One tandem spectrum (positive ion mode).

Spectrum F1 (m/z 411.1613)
81.071[1], 85.077[1], 95.087[1] C7H11+, 107.969[6], 110.073[2], 112.088[2], 151.100[1], 215.046[1]
301.144[3], 371.171[1], 395.395[4], 411.162[100] C18H28NaO9+ (precursor)
Assignment: Ion formula probably C18H28NaO9+. Another ion of the same compound would help confirm this. (p = 0.74). RT = 9.6 min

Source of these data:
Organism: Homo sapiens
Mass spectrometer: Q Exactive
Preparation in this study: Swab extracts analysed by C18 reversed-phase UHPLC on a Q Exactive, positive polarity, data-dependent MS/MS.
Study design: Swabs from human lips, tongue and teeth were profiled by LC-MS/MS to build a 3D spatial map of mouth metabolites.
Material: mouth swab
Method: C18 RP-UHPLC, Q Exactive, positive mode
Data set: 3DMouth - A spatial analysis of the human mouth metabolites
Tags: Human, Swab, Mouth, Teeth
Repository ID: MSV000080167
